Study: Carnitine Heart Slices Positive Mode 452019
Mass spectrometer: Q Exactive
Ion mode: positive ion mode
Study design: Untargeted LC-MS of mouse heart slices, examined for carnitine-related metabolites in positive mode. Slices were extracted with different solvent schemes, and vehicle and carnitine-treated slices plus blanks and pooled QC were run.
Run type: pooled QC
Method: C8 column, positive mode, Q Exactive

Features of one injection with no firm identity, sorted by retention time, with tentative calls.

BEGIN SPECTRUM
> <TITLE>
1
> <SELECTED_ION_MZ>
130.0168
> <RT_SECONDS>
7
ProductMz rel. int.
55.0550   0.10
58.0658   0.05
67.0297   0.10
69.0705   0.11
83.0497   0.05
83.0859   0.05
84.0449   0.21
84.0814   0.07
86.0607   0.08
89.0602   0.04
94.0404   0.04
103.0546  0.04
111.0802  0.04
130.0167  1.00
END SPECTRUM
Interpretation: Losses from the precursor: HCl to 94.0404. Fragments with one fitting formula: 94.0404 C4H4N3+, 83.0497 C5H7O+, 67.0297 C3H3N2+, 55.0550 C4H7+. No confident formula. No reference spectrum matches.

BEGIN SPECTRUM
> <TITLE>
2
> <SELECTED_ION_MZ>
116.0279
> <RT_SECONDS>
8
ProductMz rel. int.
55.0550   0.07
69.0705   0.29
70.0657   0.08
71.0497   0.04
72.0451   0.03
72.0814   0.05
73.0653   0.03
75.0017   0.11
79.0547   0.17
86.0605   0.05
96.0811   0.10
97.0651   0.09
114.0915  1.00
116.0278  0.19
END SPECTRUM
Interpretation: Fragments with one fitting formula: 55.0550 C4H7+. No confident formula. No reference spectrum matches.

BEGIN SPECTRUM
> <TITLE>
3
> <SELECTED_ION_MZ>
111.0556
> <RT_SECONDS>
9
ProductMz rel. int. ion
55.0186   0.12      C3H3O+
55.0550   0.27      C4H7+
67.0549   0.61
68.0502   0.11      C4H6N+
69.0341   1.00      C4H5O+
69.0705   0.38
81.0704   0.14
83.0496   0.23
83.0608   0.16      C4H7N2+
84.0448   0.27      C4H6NO+
93.0702   0.13
94.0291   0.18      C5H4NO+
109.1016  0.14
111.0554  0.42      C5H7N2O+ precursor
END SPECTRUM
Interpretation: Ion C5H7N2O+, likely [M+H]+ of C5H6N2O; structure open. (p = 0.77)

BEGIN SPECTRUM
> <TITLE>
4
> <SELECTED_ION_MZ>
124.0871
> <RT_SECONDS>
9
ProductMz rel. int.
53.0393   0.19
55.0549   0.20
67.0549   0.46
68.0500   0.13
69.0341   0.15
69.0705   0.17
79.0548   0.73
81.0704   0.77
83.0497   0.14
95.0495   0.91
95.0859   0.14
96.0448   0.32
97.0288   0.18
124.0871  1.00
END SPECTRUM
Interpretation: Ion C6H10N3+, likely [M+H]+ of C6H9N3; structure open.

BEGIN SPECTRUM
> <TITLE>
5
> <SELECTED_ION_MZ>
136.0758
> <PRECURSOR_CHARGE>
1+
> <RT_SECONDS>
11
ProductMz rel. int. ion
67.0547   0.23      C5H7+
79.0548   0.62      C6H7+
80.0501   0.09      C5H6N+
81.0704   0.49      C6H9+
91.0547   1.00      C7H7+
93.0704   0.22      C7H9+
95.0494   0.11      C6H7O+
95.0858   0.32
107.0494  0.34      C7H7O+
107.0857  0.23
108.0443  0.09      C6H6NO+
109.0650  0.34      C7H9O+
110.0603  0.14      C6H8NO+
136.0755  0.23      C8H10NO+ precursor
END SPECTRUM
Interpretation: Composition C8H10NO+; not identified further. This scan alone may not settle the call. (p = 0.97)

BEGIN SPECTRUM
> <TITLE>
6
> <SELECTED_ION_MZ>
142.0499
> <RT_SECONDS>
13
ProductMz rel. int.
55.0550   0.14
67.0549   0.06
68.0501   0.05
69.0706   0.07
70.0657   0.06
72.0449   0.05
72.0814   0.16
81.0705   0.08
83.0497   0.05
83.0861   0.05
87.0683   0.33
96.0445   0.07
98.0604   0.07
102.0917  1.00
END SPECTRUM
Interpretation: Best ion formula, uncertain: C6H8NO3+. The call may need more than this one scan. Much of the strong signal is not assigned to this ion.

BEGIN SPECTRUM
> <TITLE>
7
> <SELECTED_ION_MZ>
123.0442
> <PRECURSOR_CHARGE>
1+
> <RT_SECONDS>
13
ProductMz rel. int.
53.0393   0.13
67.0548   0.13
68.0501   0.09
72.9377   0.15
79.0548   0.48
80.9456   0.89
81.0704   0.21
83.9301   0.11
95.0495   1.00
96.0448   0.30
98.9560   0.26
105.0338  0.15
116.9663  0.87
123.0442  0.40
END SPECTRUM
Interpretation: Ion C7H7O2+, likely [M+H]+ of C7H6O2; structure open.

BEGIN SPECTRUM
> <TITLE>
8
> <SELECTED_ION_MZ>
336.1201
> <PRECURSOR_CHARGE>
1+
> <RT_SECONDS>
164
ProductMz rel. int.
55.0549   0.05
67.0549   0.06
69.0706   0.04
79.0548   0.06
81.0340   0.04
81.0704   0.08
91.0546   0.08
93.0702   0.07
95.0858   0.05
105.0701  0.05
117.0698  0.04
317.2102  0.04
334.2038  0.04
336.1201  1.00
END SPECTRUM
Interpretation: Fragments with one fitting formula: 117.0698 C9H9+, 105.0701 C8H9+, 95.0858 C7H11+, 93.0702 C7H9+, 91.0546 C7H7+, 81.0704 C6H9+, 81.0340 C5H5O+, 79.0548 C6H7+, 69.0706 C5H9+, 67.0549 C5H7+, 55.0549 C4H7+. Possible markers: 91.0546 (benzyl or tropylium). Ranked ion formulas (unconfirmed): C18H19NNaO4+, score 0.09. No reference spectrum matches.

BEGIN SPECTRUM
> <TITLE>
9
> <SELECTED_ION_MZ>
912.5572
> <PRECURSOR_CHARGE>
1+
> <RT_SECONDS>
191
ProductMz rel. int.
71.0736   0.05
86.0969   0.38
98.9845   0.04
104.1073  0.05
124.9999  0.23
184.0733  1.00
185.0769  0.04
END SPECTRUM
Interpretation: Fragments with one fitting formula: 104.1073 C5H14NO+, 86.0969 C5H12N+. No confident formula. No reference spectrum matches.

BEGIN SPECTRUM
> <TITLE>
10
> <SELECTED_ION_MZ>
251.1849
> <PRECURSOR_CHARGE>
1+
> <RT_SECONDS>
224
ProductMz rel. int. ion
55.0550   0.13      C4H7+
57.0706   0.08      C4H9+
59.0499   1.00      C3H7O+
67.0549   0.12      C5H7+
69.0709   0.07      C5H9+
73.0290   0.07      C3H5O2+
73.0654   0.29      C4H9O+
81.0705   0.18      C6H9+
87.0442   0.14      C4H7O2+
93.0703   0.13      C7H9+
95.0859   0.21      C7H11+
109.1014  0.13      C8H13+
117.0912  0.16      C6H13O2+
124.0870  0.08
END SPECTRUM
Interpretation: Best ion formula, uncertain: C12H27O5+. (p = 0.85).
Ranked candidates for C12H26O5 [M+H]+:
  Tetrapropylene glycol, CC(O)COC(C)COC(C)COC(C)CO 14%
  CC(O)COC(C)COCC(C)OCC(C)O 4%
  2-(2,2-diethoxyethoxy)-1,1-diethoxyethane, CCOC(COCC(OCC)OCC)OCC 3%
  none of these 79%

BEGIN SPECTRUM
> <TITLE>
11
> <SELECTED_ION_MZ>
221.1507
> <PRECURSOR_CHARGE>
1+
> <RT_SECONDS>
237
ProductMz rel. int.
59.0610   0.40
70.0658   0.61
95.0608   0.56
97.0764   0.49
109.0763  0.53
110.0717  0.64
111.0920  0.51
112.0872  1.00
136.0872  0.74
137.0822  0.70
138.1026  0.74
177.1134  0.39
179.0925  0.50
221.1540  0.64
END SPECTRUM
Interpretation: Fragments with one fitting formula: 138.1026 C7H12N3+, 136.0872 C7H10N3+, 112.0872 C5H10N3+, 110.0717 C5H8N3+, 70.0658 C4H8N+, 59.0610 C2H7N2+. Possible markers: 110.0717 (histidine immonium), 70.0658 (proline immonium). Ranked ion formulas (unconfirmed): C10H17N6+, score 0.24. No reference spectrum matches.

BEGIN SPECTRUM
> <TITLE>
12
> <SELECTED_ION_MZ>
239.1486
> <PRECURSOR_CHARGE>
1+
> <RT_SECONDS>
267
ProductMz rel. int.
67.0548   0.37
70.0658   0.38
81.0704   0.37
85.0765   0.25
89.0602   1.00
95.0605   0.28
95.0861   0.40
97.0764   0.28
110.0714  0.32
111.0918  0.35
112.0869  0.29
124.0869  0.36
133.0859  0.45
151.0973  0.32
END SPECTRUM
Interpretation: Fragments with one fitting formula: 124.0869 C6H10N3+, 112.0869 C5H10N3+, 111.0918 C6H11N2+, 110.0714 C5H8N3+, 97.0764 C5H9N2+, 95.0861 C7H11+, 95.0605 C5H7N2+, 89.0602 C4H9O2+, 85.0765 C4H9N2+, 81.0704 C6H9+, 70.0658 C4H8N+, 67.0548 C5H7+. Possible markers: 110.0714 (histidine immonium), 89.0602 (polyethylene glycol unit), 70.0658 (proline immonium). No confident formula. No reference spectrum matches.

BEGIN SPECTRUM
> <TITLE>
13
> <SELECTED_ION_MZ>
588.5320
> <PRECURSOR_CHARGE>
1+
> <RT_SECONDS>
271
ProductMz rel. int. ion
55.0550   0.04      C4H7+
57.0705   0.04      C4H9+
67.0550   0.03      C5H7+
69.0705   0.03      C5H9+
81.0702   0.10      C6H9+
82.0655   0.05      C5H8N+
93.0704   0.05      C7H9+
95.0860   0.03      C7H11+
250.2524  0.04      C15H33NNa+
262.2526  0.42      C18H32N+
263.2562  0.10
264.2664  0.04      C16H35NNa+
464.8694  0.03
588.5311  1.00      C36H71NNaO3+ precursor
END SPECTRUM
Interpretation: Likely the lipid Cer 36:1;O2 (C36H71NO3, [M+Na]+). Another ion of the same compound would help confirm this. (p = 0.76)

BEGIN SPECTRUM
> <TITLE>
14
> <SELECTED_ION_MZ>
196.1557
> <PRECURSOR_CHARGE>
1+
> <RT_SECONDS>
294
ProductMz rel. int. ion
70.0658   0.67      C4H8N+
91.0546   0.99
110.0716  0.99      C5H8N3+
111.0920  0.79      C6H11N2+
112.0872  1.00      C5H10N3+
113.0825  0.88      C4H9N4+
136.0869  0.74      C7H10N3+
137.0818  0.72      C6H9N4+
138.1024  0.57      C7H12N3+
151.0976  0.78      C7H11N4+
153.1132  0.53      C7H13N4+
155.0927  0.62
179.0928  0.62
194.1401  0.51
END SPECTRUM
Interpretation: Best ion formula, uncertain: C9H18N5+. This scan alone may not settle the call. (p = 0.86)

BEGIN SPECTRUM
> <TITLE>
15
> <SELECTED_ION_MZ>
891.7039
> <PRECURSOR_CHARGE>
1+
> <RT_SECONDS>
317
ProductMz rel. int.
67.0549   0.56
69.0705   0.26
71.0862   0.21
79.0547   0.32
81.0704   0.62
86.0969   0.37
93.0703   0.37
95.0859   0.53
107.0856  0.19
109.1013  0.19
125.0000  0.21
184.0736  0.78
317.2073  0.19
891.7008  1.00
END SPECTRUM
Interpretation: Fragments with one fitting formula: 109.1013 C8H13+, 107.0856 C8H11+, 95.0859 C7H11+, 93.0703 C7H9+, 86.0969 C5H12N+, 81.0704 C6H9+, 79.0547 C6H7+, 71.0862 C5H11+, 69.0705 C5H9+, 67.0549 C5H7+. No confident formula. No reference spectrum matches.

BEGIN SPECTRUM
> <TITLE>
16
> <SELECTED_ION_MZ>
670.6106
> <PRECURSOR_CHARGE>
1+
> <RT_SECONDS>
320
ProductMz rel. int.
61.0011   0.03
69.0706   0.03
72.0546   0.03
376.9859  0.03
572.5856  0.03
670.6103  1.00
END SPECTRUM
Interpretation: Composition C42H81NNaO3+; not identified further. Another ion of the same compound would help confirm this.

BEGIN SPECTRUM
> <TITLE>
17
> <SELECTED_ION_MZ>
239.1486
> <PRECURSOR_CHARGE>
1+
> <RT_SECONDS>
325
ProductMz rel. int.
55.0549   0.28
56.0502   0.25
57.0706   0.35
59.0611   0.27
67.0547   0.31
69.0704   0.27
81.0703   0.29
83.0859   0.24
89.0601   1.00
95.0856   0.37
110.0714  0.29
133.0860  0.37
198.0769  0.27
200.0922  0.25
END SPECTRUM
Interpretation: Fragments with one fitting formula: 110.0714 C5H8N3+, 89.0601 C4H9O2+, 83.0859 C6H11+, 81.0703 C6H9+, 69.0704 C5H9+, 67.0547 C5H7+, 59.0611 C2H7N2+, 57.0706 C4H9+, 56.0502 C3H6N+, 55.0549 C4H7+. Possible markers: 110.0714 (histidine immonium), 89.0601 (polyethylene glycol unit). No confident formula. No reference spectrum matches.

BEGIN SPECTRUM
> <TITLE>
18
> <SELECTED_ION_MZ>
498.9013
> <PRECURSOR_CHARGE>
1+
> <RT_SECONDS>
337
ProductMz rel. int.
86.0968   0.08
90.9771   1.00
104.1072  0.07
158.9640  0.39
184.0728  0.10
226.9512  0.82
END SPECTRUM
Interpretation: Likely salt cluster ion: C7H3O10F6Na6+. (p = 0.96)

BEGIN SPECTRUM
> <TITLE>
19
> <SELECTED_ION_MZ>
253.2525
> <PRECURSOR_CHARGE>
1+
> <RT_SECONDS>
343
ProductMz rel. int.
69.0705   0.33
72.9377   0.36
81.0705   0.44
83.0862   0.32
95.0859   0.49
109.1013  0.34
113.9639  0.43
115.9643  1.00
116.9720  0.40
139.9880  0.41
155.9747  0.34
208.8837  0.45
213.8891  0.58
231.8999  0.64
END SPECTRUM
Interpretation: Best ion formula, uncertain: C17H33O+. The call may need more than this one scan. Much of the strong signal is not assigned to this ion.

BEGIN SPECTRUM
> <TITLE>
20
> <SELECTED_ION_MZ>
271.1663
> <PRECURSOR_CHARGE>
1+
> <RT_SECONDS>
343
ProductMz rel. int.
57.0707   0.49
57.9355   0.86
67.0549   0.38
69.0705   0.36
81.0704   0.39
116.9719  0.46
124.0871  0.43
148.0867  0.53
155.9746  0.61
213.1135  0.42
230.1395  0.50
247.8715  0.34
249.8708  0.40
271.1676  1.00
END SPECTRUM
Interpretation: Best ion formula, uncertain: C14H19N6+. Another ion of the same compound would help confirm this.

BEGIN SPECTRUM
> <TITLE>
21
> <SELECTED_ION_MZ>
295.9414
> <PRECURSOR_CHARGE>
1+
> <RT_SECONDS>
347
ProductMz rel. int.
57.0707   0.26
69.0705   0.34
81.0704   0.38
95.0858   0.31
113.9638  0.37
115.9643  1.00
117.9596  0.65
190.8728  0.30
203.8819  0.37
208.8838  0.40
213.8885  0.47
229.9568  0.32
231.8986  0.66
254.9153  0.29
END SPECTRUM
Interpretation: Likely inorganic or metal-containing ion. (p = 0.65)

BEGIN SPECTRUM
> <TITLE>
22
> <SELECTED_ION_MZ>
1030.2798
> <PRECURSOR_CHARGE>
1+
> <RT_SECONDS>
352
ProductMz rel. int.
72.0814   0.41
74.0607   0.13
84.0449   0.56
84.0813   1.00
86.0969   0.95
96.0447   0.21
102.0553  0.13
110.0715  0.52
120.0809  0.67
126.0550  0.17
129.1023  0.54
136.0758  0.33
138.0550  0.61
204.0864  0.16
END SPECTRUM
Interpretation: Fragments with one fitting formula: 120.0809 C8H10N+, 110.0715 C5H8N3+, 102.0553 C4H8NO2+, 96.0447 C5H6NO+, 86.0969 C5H12N+, 84.0813 C5H10N+, 84.0449 C4H6NO+, 74.0607 C3H8NO+, 72.0814 C4H10N+. Possible markers: 120.0809 (phenylalanine immonium), 110.0715 (histidine immonium), 86.0969 (leucine or isoleucine immonium). No confident formula. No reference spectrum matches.

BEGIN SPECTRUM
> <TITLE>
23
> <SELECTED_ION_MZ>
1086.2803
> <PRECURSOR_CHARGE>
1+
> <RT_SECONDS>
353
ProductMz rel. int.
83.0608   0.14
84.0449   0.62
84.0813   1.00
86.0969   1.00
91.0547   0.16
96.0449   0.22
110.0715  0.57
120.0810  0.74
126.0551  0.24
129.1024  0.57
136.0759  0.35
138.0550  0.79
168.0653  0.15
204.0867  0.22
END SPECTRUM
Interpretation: Fragments with one fitting formula: 120.0810 C8H10N+, 110.0715 C5H8N3+, 96.0449 C5H6NO+, 91.0547 C7H7+, 86.0969 C5H12N+, 84.0813 C5H10N+, 84.0449 C4H6NO+, 83.0608 C4H7N2+. Possible markers: 120.0810 (phenylalanine immonium), 110.0715 (histidine immonium), 91.0547 (benzyl or tropylium). No confident formula. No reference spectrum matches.

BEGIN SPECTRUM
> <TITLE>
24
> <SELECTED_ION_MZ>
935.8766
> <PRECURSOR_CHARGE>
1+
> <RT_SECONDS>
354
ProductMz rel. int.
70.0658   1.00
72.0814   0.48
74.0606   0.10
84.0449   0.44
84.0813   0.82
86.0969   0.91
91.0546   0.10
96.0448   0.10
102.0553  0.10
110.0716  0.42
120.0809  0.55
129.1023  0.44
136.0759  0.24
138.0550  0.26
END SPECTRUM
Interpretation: Fragments with one fitting formula: 120.0809 C8H10N+, 110.0716 C5H8N3+, 102.0553 C4H8NO2+, 96.0448 C5H6NO+, 91.0546 C7H7+, 86.0969 C5H12N+, 84.0813 C5H10N+, 84.0449 C4H6NO+, 74.0606 C3H8NO+, 72.0814 C4H10N+, 70.0658 C4H8N+. Possible markers: 120.0809 (phenylalanine immonium), 110.0716 (histidine immonium), 86.0969 (leucine or isoleucine immonium). No confident formula. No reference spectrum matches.

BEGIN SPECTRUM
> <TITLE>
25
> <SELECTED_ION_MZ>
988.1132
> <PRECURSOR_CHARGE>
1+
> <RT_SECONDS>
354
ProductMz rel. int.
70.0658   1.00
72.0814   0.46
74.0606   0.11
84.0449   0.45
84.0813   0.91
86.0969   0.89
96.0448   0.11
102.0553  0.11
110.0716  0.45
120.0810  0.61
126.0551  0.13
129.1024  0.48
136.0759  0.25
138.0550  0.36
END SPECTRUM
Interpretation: Fragments with one fitting formula: 136.0759 C8H10NO+, 120.0810 C8H10N+, 110.0716 C5H8N3+, 102.0553 C4H8NO2+, 96.0448 C5H6NO+, 86.0969 C5H12N+, 84.0813 C5H10N+, 84.0449 C4H6NO+, 74.0606 C3H8NO+, 72.0814 C4H10N+, 70.0658 C4H8N+. Possible markers: 136.0759 (tyrosine immonium), 120.0810 (phenylalanine immonium), 110.0716 (histidine immonium). No confident formula. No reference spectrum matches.

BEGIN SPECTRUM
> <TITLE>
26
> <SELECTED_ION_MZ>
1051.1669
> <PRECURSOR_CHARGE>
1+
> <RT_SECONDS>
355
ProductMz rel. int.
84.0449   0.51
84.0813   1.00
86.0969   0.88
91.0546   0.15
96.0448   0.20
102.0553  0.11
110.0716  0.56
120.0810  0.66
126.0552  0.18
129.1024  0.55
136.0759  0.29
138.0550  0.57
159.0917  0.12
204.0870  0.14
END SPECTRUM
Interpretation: Fragments with one fitting formula: 159.0917 C10H11N2+, 126.0552 C6H8NO2+, 120.0810 C8H10N+, 110.0716 C5H8N3+, 102.0553 C4H8NO2+, 96.0448 C5H6NO+, 91.0546 C7H7+, 86.0969 C5H12N+, 84.0813 C5H10N+, 84.0449 C4H6NO+. Possible markers: 120.0810 (phenylalanine immonium), 110.0716 (histidine immonium), 91.0546 (benzyl or tropylium). No confident formula. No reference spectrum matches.

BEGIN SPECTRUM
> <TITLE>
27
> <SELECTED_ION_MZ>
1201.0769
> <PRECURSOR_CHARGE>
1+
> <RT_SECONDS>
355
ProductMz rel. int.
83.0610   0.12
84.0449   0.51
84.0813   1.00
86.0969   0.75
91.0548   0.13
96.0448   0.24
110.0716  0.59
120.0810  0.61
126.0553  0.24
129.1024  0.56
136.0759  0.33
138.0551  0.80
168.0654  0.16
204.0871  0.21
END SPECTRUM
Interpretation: Fragments with one fitting formula: 136.0759 C8H10NO+, 126.0553 C6H8NO2+, 120.0810 C8H10N+, 110.0716 C5H8N3+, 96.0448 C5H6NO+, 91.0548 C7H7+, 86.0969 C5H12N+, 84.0813 C5H10N+, 84.0449 C4H6NO+, 83.0610 C4H7N2+. Possible markers: 136.0759 (tyrosine immonium), 120.0810 (phenylalanine immonium), 110.0716 (histidine immonium). No confident formula. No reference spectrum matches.

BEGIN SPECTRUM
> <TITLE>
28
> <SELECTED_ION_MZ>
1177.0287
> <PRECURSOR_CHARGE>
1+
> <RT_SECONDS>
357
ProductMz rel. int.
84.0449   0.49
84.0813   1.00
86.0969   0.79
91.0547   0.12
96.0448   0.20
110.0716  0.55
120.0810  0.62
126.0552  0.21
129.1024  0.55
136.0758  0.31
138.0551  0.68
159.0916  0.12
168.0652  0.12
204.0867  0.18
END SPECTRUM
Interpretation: Fragments with one fitting formula: 159.0916 C10H11N2+, 126.0552 C6H8NO2+, 120.0810 C8H10N+, 110.0716 C5H8N3+, 96.0448 C5H6NO+, 91.0547 C7H7+, 86.0969 C5H12N+, 84.0813 C5H10N+, 84.0449 C4H6NO+. Possible markers: 120.0810 (phenylalanine immonium), 110.0716 (histidine immonium), 86.0969 (leucine or isoleucine immonium). No confident formula. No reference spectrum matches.

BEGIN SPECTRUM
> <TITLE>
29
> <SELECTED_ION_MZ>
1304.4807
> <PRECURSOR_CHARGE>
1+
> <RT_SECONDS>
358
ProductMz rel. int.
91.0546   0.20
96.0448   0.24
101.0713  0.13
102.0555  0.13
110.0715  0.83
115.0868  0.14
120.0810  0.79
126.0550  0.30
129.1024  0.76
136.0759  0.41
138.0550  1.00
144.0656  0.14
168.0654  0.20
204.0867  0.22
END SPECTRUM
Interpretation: Fragments with one fitting formula: 144.0656 C6H10NO3+, 136.0759 C8H10NO+, 120.0810 C8H10N+, 115.0868 C5H11N2O+, 110.0715 C5H8N3+, 102.0555 C4H8NO2+, 101.0713 C4H9N2O+, 96.0448 C5H6NO+, 91.0546 C7H7+. Possible markers: 136.0759 (tyrosine immonium), 120.0810 (phenylalanine immonium), 110.0715 (histidine immonium). No confident formula. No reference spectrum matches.
